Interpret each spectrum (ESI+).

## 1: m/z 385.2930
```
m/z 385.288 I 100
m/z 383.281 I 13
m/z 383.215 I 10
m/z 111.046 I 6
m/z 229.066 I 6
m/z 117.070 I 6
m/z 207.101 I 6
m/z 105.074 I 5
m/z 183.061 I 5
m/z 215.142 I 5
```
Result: Best ion formula, uncertain: C20H42NaO5+. Another ion of the same compound would help confirm this. RT 563 s.

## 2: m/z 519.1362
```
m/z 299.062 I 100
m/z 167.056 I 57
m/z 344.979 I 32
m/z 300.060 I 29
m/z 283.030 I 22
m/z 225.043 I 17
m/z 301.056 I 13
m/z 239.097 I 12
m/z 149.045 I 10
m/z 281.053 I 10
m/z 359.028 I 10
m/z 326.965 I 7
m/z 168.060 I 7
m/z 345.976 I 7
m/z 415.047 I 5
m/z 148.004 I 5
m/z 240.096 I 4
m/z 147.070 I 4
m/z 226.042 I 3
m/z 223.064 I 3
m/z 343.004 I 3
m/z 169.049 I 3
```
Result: Reads as siloxane background ion. Confidence 0.95. RT 578 s.

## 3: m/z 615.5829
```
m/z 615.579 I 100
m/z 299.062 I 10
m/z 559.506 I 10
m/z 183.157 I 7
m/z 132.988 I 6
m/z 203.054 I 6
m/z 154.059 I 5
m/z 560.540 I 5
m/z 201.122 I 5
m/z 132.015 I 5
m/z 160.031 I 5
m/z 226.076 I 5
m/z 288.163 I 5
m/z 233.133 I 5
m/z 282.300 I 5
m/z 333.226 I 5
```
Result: Best ion formula, uncertain: C38H76N2NaO2+. Another ion of the same compound would help confirm this. RT 661 s.

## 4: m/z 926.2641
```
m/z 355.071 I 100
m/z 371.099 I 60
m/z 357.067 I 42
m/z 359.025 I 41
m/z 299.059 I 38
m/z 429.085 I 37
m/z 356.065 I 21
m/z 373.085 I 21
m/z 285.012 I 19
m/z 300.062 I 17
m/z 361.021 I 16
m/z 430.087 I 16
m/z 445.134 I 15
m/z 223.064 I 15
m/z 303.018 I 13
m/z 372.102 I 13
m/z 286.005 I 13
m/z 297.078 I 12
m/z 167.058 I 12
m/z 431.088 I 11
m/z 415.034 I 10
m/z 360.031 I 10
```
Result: Reads as siloxane background ion. Confidence 0.95. RT 752 s.

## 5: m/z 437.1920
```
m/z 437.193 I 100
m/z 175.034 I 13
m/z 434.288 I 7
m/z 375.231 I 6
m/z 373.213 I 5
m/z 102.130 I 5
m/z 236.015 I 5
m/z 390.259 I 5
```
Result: Best ion formula, uncertain: C24H30NaO6+. RT 757 s.

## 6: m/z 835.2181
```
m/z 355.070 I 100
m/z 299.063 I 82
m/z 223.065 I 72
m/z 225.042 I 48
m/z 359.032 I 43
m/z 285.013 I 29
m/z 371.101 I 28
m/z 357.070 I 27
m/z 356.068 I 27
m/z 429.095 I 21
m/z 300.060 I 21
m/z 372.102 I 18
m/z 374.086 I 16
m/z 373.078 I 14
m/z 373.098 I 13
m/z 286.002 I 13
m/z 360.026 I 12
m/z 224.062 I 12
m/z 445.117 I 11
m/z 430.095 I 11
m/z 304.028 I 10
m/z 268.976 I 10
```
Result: Reads as siloxane background ion. Confidence 0.95. RT 777 s.

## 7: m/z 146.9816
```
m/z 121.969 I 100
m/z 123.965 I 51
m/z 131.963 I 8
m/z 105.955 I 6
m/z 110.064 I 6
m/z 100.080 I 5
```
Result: Reads as inorganic or metal-containing ion. Confidence 0.80. RT 783 s.

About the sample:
Instrument: maXis
Method: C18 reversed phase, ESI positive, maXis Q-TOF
Run type: blank
Title: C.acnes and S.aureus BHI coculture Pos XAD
